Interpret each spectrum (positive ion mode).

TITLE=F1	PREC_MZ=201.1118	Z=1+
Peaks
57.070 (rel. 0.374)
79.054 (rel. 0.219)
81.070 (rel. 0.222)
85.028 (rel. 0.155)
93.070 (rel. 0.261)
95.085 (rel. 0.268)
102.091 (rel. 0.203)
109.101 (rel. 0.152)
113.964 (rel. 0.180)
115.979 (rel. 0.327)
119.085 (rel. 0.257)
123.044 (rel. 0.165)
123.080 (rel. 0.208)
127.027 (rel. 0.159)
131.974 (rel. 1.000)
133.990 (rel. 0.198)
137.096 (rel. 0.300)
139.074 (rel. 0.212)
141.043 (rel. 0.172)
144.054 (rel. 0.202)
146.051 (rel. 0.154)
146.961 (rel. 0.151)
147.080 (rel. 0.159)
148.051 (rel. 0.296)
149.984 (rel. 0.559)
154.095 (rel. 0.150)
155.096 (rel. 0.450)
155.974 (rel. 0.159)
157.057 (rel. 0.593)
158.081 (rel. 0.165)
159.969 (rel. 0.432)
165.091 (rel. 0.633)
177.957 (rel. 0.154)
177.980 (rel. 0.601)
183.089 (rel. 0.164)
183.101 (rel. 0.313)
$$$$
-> Likely formula C10H16O4 ([M+H]+, ion C10H17O4+). Retention time: 1.3 min.

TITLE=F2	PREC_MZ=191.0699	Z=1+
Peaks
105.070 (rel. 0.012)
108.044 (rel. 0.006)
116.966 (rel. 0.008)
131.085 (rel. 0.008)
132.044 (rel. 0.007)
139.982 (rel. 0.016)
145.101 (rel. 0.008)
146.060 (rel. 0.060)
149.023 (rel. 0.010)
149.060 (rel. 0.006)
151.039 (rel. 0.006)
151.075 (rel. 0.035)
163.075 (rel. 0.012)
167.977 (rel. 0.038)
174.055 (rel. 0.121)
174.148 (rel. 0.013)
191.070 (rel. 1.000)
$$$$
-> Likely calcium adduct ion: CaC5H15N2O3+. (p = 0.60). Retention time: 1.3 min.

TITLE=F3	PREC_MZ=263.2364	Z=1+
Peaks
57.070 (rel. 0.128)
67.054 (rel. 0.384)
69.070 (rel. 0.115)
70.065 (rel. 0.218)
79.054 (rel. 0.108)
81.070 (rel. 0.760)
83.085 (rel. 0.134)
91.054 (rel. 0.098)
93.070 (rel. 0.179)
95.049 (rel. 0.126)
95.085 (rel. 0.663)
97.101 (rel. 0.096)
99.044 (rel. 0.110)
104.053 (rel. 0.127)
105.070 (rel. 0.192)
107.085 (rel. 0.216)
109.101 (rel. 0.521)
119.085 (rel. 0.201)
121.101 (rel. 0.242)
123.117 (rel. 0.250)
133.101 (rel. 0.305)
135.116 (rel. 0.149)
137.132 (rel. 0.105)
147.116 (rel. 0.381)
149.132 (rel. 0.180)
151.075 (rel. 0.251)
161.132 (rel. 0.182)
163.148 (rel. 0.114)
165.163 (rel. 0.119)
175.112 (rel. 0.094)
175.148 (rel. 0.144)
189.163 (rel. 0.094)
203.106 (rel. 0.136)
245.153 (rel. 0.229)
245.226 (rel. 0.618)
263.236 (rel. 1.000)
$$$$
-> Losses from the precursor: H2O to 245.226. Small ions: 165.163 C12H21+, 163.148 C12H19+, 161.132 C12H17+, 149.132 C11H17+, 147.116 C11H15+, 137.132 C10H17+, 135.116 C10H15+, 133.101 C10H13+, 123.117 C9H15+, 121.101 C9H13+, 119.085 C9H11+, 109.101 C8H13+, 107.085 C8H11+, 105.070 C8H9+, 97.101 C7H13+, 95.085 C7H11+, 95.049 C6H7O+, 93.070 C7H9+, 91.054 C7H7+, 83.085 C6H11+, 81.070 C6H9+, 79.054 C6H7+, 69.070 C5H9+, 67.054 C5H7+, 57.070 C4H9+. Retention time: 1.3 min.

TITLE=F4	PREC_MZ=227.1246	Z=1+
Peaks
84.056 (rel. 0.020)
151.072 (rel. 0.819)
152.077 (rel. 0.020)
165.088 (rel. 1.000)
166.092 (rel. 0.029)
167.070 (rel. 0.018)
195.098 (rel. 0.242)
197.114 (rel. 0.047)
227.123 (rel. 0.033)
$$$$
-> Tentative formulas, best first: C10H20NaO4+ (score 0.17, explains 86%). Losses from the precursor: CH4O to 195.098. Retention time: 1.4 min.

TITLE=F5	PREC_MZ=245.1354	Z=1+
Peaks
69.070 (rel. 0.010)
70.065 (rel. 0.016)
81.070 (rel. 0.021)
93.070 (rel. 0.014)
95.085 (rel. 0.019)
105.070 (rel. 0.012)
109.101 (rel. 0.010)
119.085 (rel. 0.020)
120.081 (rel. 0.013)
121.101 (rel. 0.019)
133.101 (rel. 0.025)
135.117 (rel. 0.012)
147.117 (rel. 0.021)
149.132 (rel. 0.015)
151.072 (rel. 0.804)
152.077 (rel. 0.021)
161.132 (rel. 0.023)
163.148 (rel. 0.011)
165.088 (rel. 1.000) C6H9N6+ (loss of C2H8O3)
166.092 (rel. 0.028)
167.071 (rel. 0.012)
175.148 (rel. 0.018)
183.065 (rel. 0.030)
183.099 (rel. 0.103) C6H11N6O+ (loss of C2H6O2)
189.054 (rel. 0.010)
195.099 (rel. 0.564) C7H11N6O+ (loss of CH6O2)
196.102 (rel. 0.021)
205.083 (rel. 0.018)
210.003 (rel. 0.015)
213.109 (rel. 0.060) C7H13N6O2+ (loss of CH4O)
227.125 (rel. 0.177) C8H15N6O2+ (loss of H2O)
228.127 (rel. 0.011)
$$$$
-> Ion formula probably C8H17N6O3+. (p = 0.70). Retention time: 1.4 min.
Chance of each structure for C8H16N6O3 [M+H]+: COCNc1nc(NCO)nc(NCOC)n1 30%; COCN(COC)c1nc(N)nc(NCO)n1 18%; something else 52%

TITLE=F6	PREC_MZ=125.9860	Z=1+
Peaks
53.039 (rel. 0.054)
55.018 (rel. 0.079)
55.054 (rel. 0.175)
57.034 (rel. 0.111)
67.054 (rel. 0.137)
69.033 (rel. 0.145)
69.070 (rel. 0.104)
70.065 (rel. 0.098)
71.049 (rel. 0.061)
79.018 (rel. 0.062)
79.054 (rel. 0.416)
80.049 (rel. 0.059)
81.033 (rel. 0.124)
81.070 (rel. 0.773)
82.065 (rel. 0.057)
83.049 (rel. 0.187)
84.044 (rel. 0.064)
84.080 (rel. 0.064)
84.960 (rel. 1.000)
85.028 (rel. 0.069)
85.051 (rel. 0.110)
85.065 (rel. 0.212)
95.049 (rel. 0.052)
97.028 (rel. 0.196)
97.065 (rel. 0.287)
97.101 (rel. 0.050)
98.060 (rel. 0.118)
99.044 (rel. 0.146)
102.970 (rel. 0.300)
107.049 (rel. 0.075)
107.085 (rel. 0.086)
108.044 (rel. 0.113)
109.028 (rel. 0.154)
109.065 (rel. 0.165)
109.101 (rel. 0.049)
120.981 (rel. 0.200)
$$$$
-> Small ions: 79.018 C5H3O+. Retention time: 1.4 min.

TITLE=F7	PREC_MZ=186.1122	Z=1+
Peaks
56.965 (rel. 0.058)
57.070 (rel. 1.000) C4H9+
67.054 (rel. 0.050) C5H7+
69.033 (rel. 0.039)
69.070 (rel. 0.035)
79.054 (rel. 0.061) C6H7+
81.070 (rel. 0.140) C6H9+
84.960 (rel. 0.035)
85.028 (rel. 0.465) C4H5O2+
85.065 (rel. 0.115) C5H9O+
93.070 (rel. 0.140) C7H9+ (loss of C2H7NO3)
95.085 (rel. 0.055) C7H11+ (loss of C2H5NO3)
97.065 (rel. 0.078) C6H9O+ (loss of C3H7NO2)
102.055 (rel. 0.811) C4H8NO2+ (loss of C5H8O)
102.091 (rel. 0.912) C5H12NO+ (loss of C4H4O2)
111.044 (rel. 0.048) C6H7O2+ (loss of C3H9NO)
111.080 (rel. 0.056) C7H11O+ (loss of C2H5NO2)
121.065 (rel. 0.087) C8H9O+ (loss of CH7NO2)
121.101 (rel. 0.104)
123.080 (rel. 0.083) C8H11O+ (loss of CH5NO2)
123.117 (rel. 0.051)
125.023 (rel. 0.062)
125.059 (rel. 0.208) C7H9O2+ (loss of C2H7NO)
126.063 (rel. 0.072)
132.025 (rel. 0.043)
139.075 (rel. 0.177) C8H11O2+ (loss of CH5NO)
139.111 (rel. 0.044)
140.079 (rel. 0.108)
141.031 (rel. 0.039)
141.054 (rel. 0.078) C7H9O3+ (loss of C2H7N)
149.059 (rel. 0.046)
167.070 (rel. 0.131)
167.107 (rel. 0.053)
168.074 (rel. 0.074)
169.049 (rel. 0.062)
186.113 (rel. 0.035) C9H16NO3+ precursor
$$$$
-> Likely formula C9H15NO3 ([M+H]+, ion C9H16NO3+). (p = 0.81). Retention time: 1.4 min.
Chance of each structure for C9H15NO3 [M+H]+: CC(=O)CC(=O)NC(=O)CC(C)C (in silico) 7%; 2-methyl-N-(3-oxobutanoyl)butanamide, CCC(C)C(=O)NC(=O)CC(C)=O 6%; N-(3-oxobutanoyl)pentanamide, CCCCC(=O)NC(=O)CC(C)=O 4%; something else 83%

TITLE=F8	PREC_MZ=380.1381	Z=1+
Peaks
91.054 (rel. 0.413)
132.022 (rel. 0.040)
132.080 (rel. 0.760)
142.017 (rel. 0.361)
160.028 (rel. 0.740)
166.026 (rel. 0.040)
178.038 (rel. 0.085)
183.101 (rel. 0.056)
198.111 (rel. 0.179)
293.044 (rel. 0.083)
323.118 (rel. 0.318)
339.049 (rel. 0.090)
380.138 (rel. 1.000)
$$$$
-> [M+H]+ of C24H17N3O2; best candidate, uncertain: Benzomalvin B, CN1C(=O)c2ccccc2-n2c(nc3ccccc3c2=O)C1=Cc1ccccc1. Retention time: 1.4 min.

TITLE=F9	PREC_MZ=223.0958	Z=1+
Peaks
58.065 (rel. 0.126)
72.937 (rel. 0.106)
81.070 (rel. 0.128) C6H9+
91.054 (rel. 0.099) C7H7+
93.070 (rel. 0.110) C7H9+
95.049 (rel. 0.082) C6H7O+
95.085 (rel. 0.136) C7H11+
107.085 (rel. 0.082) C8H11+
111.044 (rel. 0.421) C6H7O2+
113.963 (rel. 0.651)
119.049 (rel. 0.156) C8H7O+
119.085 (rel. 0.109) C9H11+
120.044 (rel. 0.856)
121.064 (rel. 0.107) C8H9O+
131.974 (rel. 0.316)
135.044 (rel. 0.162) C8H7O2+ (loss of C4H8O2)
135.080 (rel. 0.107) C9H11O+ (loss of C3H4O3)
141.958 (rel. 0.589)
145.065 (rel. 0.195) C10H9O+ (loss of C2H6O3)
149.023 (rel. 0.680) C8H5O3+ (loss of C4H10O)
149.059 (rel. 0.443) C9H9O2+ (loss of C3H6O2)
155.974 (rel. 0.245)
159.969 (rel. 1.000)
163.039 (rel. 0.085) C9H7O3+ (loss of C3H8O)
163.075 (rel. 0.166) C10H11O2+ (loss of C2H4O2)
177.090 (rel. 0.161) C11H13O2+ (loss of CH2O2)
177.127 (rel. 0.087)
177.956 (rel. 0.209)
178.122 (rel. 0.129)
181.085 (rel. 0.940) C10H13O3+ (loss of C2H2O)
182.985 (rel. 0.128)
183.101 (rel. 0.895)
187.075 (rel. 0.155) C12H11O2+ (loss of 2 H2O)
200.972 (rel. 0.295)
205.085 (rel. 0.617) C12H13O3+ (loss of H2O)
223.095 (rel. 0.995) C12H15O4+ precursor
$$$$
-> Likely formula C12H14O4 ([M+H]+, ion C12H15O4+). (p = 0.85). Retention time: 1.4 min.

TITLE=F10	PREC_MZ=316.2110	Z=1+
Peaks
57.070 (rel. 0.018)
81.070 (rel. 0.015)
83.085 (rel. 0.009)
84.081 (rel. 0.026)
85.065 (rel. 0.050) C5H9O+
99.044 (rel. 0.019)
102.091 (rel. 0.049) C5H12NO+
115.039 (rel. 0.034) C5H7O3+
123.117 (rel. 0.033) C9H15+
128.107 (rel. 0.008)
144.065 (rel. 0.016)
159.065 (rel. 0.144) C7H11O4+
176.091 (rel. 0.182) C7H14NO4+
184.169 (rel. 0.014)
216.122 (rel. 0.677) C10H18NO4+
217.126 (rel. 0.039)
260.148 (rel. 0.017)
316.211 (rel. 1.000) C16H30NO5+ precursor
$$$$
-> [M+H]+ of C16H29NO5; best candidate, uncertain: COC(=O)CCC(=O)OCCN1C(C)(C)CC(O)CC1(C)C. (p = 0.66). Retention time: 1.4 min.
Chance of each structure for C16H29NO5 [M+H]+: COC(=O)CCC(=O)OCCN1C(C)(C)CC(O)CC1(C)C 66%; C=C(CC(=O)OC)OOCCN1C(C)(C)CC(O)CC1(C)C 6%; COC(=O)CCC(=O)OCCN1C(C)(C)CCC(O)C1(C)C 3%; something else 25%

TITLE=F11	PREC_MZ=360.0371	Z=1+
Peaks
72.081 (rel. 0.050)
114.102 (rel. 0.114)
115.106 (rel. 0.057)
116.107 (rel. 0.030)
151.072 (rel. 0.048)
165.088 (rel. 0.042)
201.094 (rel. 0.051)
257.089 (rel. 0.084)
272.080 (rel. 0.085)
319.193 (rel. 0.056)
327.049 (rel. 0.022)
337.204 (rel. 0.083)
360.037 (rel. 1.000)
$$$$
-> Small ions: 116.107 C6H14NO+, 114.102 C5H12N3+, 72.081 C4H10N+. Retention time: 1.5 min.

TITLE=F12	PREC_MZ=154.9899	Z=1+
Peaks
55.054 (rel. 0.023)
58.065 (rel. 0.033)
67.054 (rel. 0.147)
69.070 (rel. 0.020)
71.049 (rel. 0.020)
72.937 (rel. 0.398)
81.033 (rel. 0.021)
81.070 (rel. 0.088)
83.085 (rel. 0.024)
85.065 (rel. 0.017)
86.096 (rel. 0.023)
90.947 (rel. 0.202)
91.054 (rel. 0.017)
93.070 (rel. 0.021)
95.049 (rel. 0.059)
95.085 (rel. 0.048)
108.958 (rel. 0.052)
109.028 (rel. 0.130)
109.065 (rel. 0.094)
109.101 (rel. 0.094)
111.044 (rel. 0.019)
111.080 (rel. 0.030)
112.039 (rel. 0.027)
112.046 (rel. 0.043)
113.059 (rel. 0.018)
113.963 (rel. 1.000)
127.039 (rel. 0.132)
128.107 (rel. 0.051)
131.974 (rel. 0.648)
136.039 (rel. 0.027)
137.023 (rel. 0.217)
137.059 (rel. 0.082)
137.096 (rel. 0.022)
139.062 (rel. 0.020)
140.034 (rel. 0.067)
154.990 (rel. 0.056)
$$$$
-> Likely iron adduct ion: FeC4H7N2O+. (p = 0.93). Retention time: 1.5 min.

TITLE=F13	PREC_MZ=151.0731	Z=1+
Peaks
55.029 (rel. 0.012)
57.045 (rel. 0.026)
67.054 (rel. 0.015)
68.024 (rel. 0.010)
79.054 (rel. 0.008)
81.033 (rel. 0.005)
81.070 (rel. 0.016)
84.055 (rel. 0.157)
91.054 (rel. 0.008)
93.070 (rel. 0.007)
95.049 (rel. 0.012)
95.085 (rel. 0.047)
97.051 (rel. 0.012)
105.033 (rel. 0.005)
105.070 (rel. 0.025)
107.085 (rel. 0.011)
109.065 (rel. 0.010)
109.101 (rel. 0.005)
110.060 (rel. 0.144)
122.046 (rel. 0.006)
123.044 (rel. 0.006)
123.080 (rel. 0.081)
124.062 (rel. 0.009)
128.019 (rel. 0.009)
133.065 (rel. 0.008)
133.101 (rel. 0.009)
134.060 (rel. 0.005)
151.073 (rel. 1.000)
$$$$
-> Small ions: 123.080 C8H11O+, 110.060 C6H8NO+, 109.065 C7H9O+, 107.085 C8H11+, 97.051 C3H5N4+, 95.085 C7H11+, 95.049 C6H7O+, 84.055 C3H6N3+, 81.070 C6H9+, 68.024 C2H2N3+, 67.054 C5H7+, 57.045 C2H5N2+. Retention time: 1.5 min.

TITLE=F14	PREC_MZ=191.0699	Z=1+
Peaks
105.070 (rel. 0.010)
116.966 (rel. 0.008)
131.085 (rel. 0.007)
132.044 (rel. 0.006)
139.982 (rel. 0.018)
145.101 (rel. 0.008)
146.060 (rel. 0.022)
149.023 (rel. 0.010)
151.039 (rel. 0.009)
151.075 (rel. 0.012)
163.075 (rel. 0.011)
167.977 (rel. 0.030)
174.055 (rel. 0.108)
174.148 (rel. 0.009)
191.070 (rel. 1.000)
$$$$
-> Ion formula probably C11H11O3+. This scan alone may not settle the call. Retention time: 1.5 min.

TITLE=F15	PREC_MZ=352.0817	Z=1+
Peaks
118.065 (rel. 0.066) C8H8N+
130.065 (rel. 0.083) C9H8N+
131.049 (rel. 0.012)
145.075 (rel. 0.010)
148.075 (rel. 0.045) C9H10NO+
160.076 (rel. 0.012)
172.075 (rel. 0.034)
177.102 (rel. 0.028)
178.041 (rel. 0.079) C10H9ClN+
187.087 (rel. 0.011)
190.086 (rel. 0.089) C11H12NO2+
220.052 (rel. 0.032)
221.048 (rel. 0.028)
227.013 (rel. 0.013)
227.997 (rel. 0.010)
233.047 (rel. 0.014)
245.024 (rel. 0.104) C10H11Cl2N2O+
256.016 (rel. 0.012)
257.024 (rel. 0.219) C11H11Cl2N2O+ (loss of C2H9NO3)
258.007 (rel. 0.041)
263.058 (rel. 0.011)
269.024 (rel. 0.065) C12H11Cl2N2O+ (loss of CH9NO3)
281.025 (rel. 0.024)
287.034 (rel. 0.879) C12H13Cl2N2O2+ (loss of CH7NO2)
288.035 (rel. 0.064)
299.034 (rel. 1.000) C13H13Cl2N2O2+ (loss of 2 H2O + NH3)
300.038 (rel. 0.093)
311.069 (rel. 0.034)
317.045 (rel. 0.117) C13H15Cl2N2O3+ (loss of H2O + NH3)
317.079 (rel. 0.010)
335.054 (rel. 0.014)
$$$$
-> [M+NH4]+ of C13H16Cl2N2O4; best candidate, uncertain: CC(=O)Nc1ccc(C(O)C(CO)NC(=O)C(Cl)Cl)cc1. (p = 0.67). Retention time: 1.5 min.
Chance of each structure for C13H16Cl2N2O4 [M+NH4]+: CC(=O)Nc1ccc(C(O)C(CO)NC(=O)C(Cl)Cl)cc1 67%; CC(=O)Nc1cccc(C(O)C(CO)NC(=O)C(Cl)Cl)c1 (in silico) 3%; something else 30%

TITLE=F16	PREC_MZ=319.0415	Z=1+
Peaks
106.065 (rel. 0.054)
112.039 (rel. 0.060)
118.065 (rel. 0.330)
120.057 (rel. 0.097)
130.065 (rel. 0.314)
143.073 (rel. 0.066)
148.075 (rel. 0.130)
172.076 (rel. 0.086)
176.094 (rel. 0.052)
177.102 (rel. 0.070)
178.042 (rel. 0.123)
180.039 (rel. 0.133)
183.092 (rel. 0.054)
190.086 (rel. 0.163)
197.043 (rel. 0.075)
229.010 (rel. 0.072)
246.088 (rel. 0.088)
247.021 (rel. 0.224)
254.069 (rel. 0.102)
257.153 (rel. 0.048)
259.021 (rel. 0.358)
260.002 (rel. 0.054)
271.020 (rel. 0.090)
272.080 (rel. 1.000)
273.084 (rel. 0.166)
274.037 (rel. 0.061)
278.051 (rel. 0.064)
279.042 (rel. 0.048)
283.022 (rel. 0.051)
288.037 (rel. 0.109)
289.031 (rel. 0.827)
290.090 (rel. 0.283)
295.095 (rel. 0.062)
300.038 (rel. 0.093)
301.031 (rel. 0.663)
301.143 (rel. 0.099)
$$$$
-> Likely metal adduct ion. (p = 0.62). Retention time: 1.5 min.

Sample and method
Study organism: Alternaria
MS platform: Q Exactive
Run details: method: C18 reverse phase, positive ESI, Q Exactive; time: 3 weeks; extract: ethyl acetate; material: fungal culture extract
Project: Chemical and Genetic Fungal Diversity
MassIVE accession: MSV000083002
